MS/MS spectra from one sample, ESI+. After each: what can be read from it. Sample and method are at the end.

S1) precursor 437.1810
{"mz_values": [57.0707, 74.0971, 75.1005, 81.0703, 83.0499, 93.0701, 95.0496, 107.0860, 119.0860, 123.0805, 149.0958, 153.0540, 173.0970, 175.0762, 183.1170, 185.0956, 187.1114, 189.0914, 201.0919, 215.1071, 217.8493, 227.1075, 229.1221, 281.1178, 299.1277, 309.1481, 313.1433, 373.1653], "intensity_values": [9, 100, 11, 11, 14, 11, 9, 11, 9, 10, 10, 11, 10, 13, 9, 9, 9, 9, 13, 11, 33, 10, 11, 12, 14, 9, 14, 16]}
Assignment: Ion formula probably C22H29O9+. It comes off at 5.1 min.

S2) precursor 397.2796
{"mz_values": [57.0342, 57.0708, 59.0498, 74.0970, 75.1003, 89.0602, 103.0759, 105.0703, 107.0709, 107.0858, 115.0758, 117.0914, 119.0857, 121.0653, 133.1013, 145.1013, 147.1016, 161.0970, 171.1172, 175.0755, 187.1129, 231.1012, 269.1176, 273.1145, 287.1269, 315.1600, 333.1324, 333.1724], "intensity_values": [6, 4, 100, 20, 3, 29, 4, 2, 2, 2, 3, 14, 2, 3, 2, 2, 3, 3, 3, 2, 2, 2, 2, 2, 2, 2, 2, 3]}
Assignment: C19H41O8+; most likely C19H40O8 as [M+H]+. No structure assigned. It comes off at 5.1 min.
Peak assignments: m/z 57.0342 C3H5O+; m/z 59.0498 C3H7O+; m/z 89.0602 C4H9O2+; m/z 117.0914 C6H13O2+

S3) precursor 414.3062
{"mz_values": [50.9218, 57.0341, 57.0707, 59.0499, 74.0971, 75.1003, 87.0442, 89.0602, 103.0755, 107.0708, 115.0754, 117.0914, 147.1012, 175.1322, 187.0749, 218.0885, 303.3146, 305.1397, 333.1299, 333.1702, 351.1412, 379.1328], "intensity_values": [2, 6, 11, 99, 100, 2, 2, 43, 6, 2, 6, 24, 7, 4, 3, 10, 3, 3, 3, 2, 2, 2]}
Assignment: Ion formula probably C19H44NO8+. It comes off at 5.1 min.
Peak assignments: m/z 57.0341 C3H5O+; m/z 57.0707 C4H9+; m/z 59.0499 C3H7O+; m/z 89.0602 C4H9O2+; m/z 103.0755 C5H11O2+; m/z 115.0754 C6H11O2+; m/z 117.0914 C6H13O2+; m/z 147.1012 C7H15O3+

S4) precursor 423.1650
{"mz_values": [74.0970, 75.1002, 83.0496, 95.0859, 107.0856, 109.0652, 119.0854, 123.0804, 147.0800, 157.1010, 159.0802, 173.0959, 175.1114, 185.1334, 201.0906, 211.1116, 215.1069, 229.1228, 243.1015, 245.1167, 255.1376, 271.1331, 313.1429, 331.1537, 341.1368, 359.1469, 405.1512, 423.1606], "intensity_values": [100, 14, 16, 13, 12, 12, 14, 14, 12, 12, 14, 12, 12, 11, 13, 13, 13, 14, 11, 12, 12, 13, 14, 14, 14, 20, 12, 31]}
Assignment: The ion is C21H27O9+. A better scan would help confirm this. It comes off at 5.1 min.

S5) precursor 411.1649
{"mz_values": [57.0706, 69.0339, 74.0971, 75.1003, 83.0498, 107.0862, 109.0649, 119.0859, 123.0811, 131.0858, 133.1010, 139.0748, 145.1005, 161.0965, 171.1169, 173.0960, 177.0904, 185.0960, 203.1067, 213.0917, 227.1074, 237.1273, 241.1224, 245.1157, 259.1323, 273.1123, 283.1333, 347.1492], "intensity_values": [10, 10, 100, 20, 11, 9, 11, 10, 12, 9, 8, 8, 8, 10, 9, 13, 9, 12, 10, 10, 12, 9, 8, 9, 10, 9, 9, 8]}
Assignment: C20H27O9+; most likely C20H26O9 as [M+H]+. No structure assigned. Much of the strong signal is not assigned to this ion. It comes off at 5.1 min.

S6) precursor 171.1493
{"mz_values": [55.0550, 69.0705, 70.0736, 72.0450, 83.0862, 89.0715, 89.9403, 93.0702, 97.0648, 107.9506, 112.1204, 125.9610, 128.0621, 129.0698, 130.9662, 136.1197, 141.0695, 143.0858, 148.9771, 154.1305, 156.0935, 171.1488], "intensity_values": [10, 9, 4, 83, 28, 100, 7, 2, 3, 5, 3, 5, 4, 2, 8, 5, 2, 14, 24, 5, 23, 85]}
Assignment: Tentatively 3-Cyclohexyl-1,1-dimethylurea, CN(C)C(=O)NC1CCCCC1 (C9H18N2O, [M+H]+). It comes off at 5.1 min.
Peak assignments: m/z 55.0550 C4H7+ (loss of C5H12N2O); m/z 69.0705 C5H9+ (loss of C4H10N2O); m/z 72.0450 C3H6NO+ (loss of C6H13N); m/z 83.0862 C6H11+ (loss of C3H8N2O); m/z 89.0715 C3H9N2O+ (loss of C6H10); m/z 171.1488 C9H19N2O+ precursor
Possible structures for C9H18N2O [M+H]+ (probability): 3-Cyclohexyl-1,1-dimethylurea, CN(C)C(=O)NC1CCCCC1: 0.54; other: 0.46

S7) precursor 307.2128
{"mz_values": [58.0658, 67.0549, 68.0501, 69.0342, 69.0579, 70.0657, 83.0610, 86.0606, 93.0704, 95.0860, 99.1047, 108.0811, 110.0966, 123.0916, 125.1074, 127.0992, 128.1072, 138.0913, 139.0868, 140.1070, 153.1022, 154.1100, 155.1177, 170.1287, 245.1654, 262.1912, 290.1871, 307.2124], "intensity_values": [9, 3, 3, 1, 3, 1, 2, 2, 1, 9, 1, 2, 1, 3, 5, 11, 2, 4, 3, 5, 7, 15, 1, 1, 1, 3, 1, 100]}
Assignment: Possibly a dimer of the ion at 154.1100. Precursor loses CH3NO to 262.1912. Small ions: 139.0868 C7H11N2O+, 128.1072 C7H14NO+, 125.1074 C7H13N2+, 110.0966 C7H12N+, 108.0811 C7H10N+, 95.0860 C7H11+, 93.0704 C7H9+, 86.0606 C4H8NO+, 83.0610 C4H7N2+, 68.0501 C4H6N+, 67.0549 C5H7+, 58.0658 C3H8N+. It comes off at 5.1 min.

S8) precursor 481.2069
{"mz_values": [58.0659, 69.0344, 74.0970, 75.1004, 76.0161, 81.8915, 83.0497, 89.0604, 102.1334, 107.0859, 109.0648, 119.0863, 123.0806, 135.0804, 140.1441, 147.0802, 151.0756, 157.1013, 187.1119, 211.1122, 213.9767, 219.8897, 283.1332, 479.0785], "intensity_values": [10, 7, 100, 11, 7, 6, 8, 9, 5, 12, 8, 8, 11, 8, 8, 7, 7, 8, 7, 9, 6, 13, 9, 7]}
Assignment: Ion formula probably C24H33O10+. Another ion of the same compound would help confirm this. Much of the strong signal is not assigned to this ion. It comes off at 5.1 min.

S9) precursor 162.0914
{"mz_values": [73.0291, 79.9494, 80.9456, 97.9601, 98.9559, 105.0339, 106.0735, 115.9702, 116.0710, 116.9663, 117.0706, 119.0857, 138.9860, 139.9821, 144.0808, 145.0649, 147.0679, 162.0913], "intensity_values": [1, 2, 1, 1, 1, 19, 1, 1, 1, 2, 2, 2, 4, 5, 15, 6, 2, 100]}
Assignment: C10H12NO+; most likely C10H11NO as [M+H]+. No structure assigned. It comes off at 5.2 min.
Peak assignments: m/z 105.0339 C7H5O+ (loss of C3H7N); m/z 117.0706 C9H9+ (loss of CH3NO); m/z 119.0857 C9H11+ (loss of HNCO); m/z 144.0808 C10H10N+ (loss of H2O); m/z 145.0649 C10H9O+ (loss of NH3); m/z 162.0913 C10H12NO+ precursor

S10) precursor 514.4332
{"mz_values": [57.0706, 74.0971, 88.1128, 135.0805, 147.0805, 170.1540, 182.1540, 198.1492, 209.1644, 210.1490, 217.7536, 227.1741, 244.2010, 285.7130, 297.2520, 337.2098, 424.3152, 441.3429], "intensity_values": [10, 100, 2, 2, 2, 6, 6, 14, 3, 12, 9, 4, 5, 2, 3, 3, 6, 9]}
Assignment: Small ions: 74.0971 C4H12N+, 57.0706 C4H9+. It comes off at 5.2 min.

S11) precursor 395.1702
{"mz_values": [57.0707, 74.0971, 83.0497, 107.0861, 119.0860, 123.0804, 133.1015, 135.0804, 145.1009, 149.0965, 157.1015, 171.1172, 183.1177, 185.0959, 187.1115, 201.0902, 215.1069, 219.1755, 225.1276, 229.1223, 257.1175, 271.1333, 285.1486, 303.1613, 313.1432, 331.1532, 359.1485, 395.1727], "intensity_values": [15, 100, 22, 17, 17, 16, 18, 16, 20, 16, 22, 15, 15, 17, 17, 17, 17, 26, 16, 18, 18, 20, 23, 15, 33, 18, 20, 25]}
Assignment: C20H27O8+; most likely C20H26O8 as [M+H]+. No structure assigned. It comes off at 5.2 min.
Peak assignments: m/z 57.0707 C4H9+; m/z 83.0497 C5H7O+; m/z 107.0861 C8H11+; m/z 119.0860 C9H11+; m/z 123.0804 C8H11O+; m/z 133.1015 C10H13+; m/z 135.0804 C9H11O+; m/z 145.1009 C11H13+; m/z 149.0965 C10H13O+; m/z 157.1015 C12H13+; m/z 171.1172 C13H15+; m/z 183.1177 C14H15+; m/z 185.0959 C13H13O+; m/z 187.1115 C13H15O+; m/z 215.1069 C14H15O2+ (loss of C6H12O6); m/z 219.1755 C15H23O+ (loss of C5H4O7); m/z 225.1276 C16H17O+ (loss of C4H10O7); m/z 229.1223 C15H17O2+ (loss of C5H10O6); m/z 257.1175 C16H17O3+ (loss of C4H10O5); m/z 271.1333 C17H19O3+ (loss of C3H8O5); m/z 285.1486 C18H21O3+ (loss of C2H6O5); m/z 395.1727 C20H27O8+ precursor
Possible structures for C20H26O8 [M+H]+ (probability): Glaucarubolone, CC1=CC(=O)C(O)C2(C)C1CC1OC(=O)C(O)C3C(C)C(O)C4(O)OCC13C42: 0.14; CC1=CC(=O)CC2(C)C1CC1OC(=O)C(O)C3(O)C4(C)OCC13C2C(O)C4O: 0.03; other: 0.83

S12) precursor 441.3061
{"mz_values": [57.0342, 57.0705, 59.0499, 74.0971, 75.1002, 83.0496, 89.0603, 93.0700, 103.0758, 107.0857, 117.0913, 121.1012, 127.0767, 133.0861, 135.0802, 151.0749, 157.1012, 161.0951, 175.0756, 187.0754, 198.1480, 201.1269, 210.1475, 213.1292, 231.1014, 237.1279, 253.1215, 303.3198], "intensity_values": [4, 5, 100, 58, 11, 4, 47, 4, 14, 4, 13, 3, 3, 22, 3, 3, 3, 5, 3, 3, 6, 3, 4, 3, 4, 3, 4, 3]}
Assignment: Ion formula probably C21H45O9+. Another ion of the same compound would help confirm this. It comes off at 5.3 min.
Peak assignments: m/z 57.0342 C3H5O+; m/z 57.0705 C4H9+; m/z 59.0499 C3H7O+; m/z 83.0496 C5H7O+; m/z 89.0603 C4H9O2+; m/z 93.0700 C7H9+; m/z 103.0758 C5H11O2+; m/z 117.0913 C6H13O2+; m/z 133.0861 C6H13O3+

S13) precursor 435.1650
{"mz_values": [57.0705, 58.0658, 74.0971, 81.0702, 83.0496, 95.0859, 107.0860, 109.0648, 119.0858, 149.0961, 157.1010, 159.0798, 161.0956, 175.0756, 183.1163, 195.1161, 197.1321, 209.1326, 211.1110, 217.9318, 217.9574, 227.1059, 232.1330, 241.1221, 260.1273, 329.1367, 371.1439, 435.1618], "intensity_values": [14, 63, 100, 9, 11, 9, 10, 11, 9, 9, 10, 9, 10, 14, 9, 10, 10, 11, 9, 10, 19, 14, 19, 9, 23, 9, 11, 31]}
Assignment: Ion formula probably C22H27O9+. Another ion of the same compound would help confirm this. Much of the strong signal is not assigned to this ion. It comes off at 5.3 min.

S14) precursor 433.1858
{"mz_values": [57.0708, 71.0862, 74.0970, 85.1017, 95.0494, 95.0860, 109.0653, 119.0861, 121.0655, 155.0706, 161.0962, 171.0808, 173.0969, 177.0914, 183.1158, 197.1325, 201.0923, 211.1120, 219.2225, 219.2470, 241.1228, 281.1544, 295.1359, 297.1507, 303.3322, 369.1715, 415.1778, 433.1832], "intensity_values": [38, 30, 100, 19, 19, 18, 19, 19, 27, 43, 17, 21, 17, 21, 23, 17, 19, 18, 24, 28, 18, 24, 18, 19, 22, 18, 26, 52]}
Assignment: Ion formula probably C23H29O8+. It comes off at 5.3 min.
Peak assignments: m/z 57.0708 C4H9+; m/z 71.0862 C5H11+; m/z 85.1017 C6H13+; m/z 95.0494 C6H7O+; m/z 95.0860 C7H11+; m/z 109.0653 C7H9O+; m/z 119.0861 C9H11+; m/z 121.0655 C8H9O+; m/z 155.0706 C8H11O3+; m/z 161.0962 C11H13O+; m/z 171.0808 C12H11O+; m/z 173.0969 C12H13O+; m/z 177.0914 C11H13O2+; m/z 197.1325 C15H17+; m/z 201.0923 C13H13O2+; m/z 211.1120 C15H15O+; m/z 241.1228 C16H17O2+ (loss of C7H12O6); m/z 281.1544 C19H21O2+ (loss of C4H8O6); m/z 369.1715 C22H25O5+ (loss of CH2O2 + H2O); m/z 415.1778 C23H27O7+ (loss of H2O); m/z 433.1832 C23H29O8+ precursor

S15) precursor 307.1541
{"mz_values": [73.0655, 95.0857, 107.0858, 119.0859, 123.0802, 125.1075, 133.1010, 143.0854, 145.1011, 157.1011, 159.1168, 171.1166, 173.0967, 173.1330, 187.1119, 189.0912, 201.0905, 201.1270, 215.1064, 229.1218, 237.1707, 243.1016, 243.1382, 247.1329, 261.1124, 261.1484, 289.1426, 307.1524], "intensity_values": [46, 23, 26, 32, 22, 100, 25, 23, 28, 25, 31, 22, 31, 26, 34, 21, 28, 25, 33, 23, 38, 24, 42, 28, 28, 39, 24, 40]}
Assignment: The ion is C17H23O5+. It comes off at 5.3 min.
Peak assignments: m/z 73.0655 C4H9O+; m/z 95.0857 C7H11+; m/z 107.0858 C8H11+; m/z 119.0859 C9H11+ (loss of C8H12O5); m/z 123.0802 C8H11O+ (loss of C9H12O4); m/z 133.1010 C10H13+ (loss of C7H10O5); m/z 143.0854 C11H11+ (loss of C6H12O5); m/z 145.1011 C11H13+ (loss of C6H10O5); m/z 157.1011 C12H13+ (loss of C5H10O5); m/z 159.1168 C12H15+ (loss of C5H8O5); m/z 171.1166 C13H15+ (loss of C4H8O5); m/z 173.0967 C12H13O+ (loss of C5H10O4); m/z 173.1330 C13H17+ (loss of C4H6O5); m/z 187.1119 C13H15O+ (loss of C4H8O4); m/z 189.0912 C12H13O2+ (loss of C5H10O3); m/z 243.1016 C15H15O3+ (loss of C2H8O2); m/z 243.1382 C16H19O2+ (loss of CH2O2 + H2O); m/z 247.1329 C15H19O3+ (loss of C2H4O2); m/z 261.1124 C15H17O4+ (loss of C2H6O); m/z 307.1524 C17H23O5+ precursor
Possible structures for C17H22O5 [M+H]+ (probability): Tenulin, CC1CC2OC(=O)C3(C)C2C(OC3(C)O)C2(C)C(=O)C=CC12: 0.39; CC1CCC2C(=C3CC3)C(=O)OC3OC4(C)CCC1C32OO4: 0.08; other: 0.53

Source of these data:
Source given for the study: environmental samples
MS platform: Q Exactive HF
Preparation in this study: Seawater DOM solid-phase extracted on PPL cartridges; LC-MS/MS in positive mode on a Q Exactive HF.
Extract: PPL solid-phase extraction
Setting: ocean cast 12
Material: seawater dissolved organic matter
Method: LC-MS/MS positive mode, Q Exactive HF
Data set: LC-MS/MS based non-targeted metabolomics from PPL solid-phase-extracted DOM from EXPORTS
Keywords: DOM, LC-MS/MS
MassIVE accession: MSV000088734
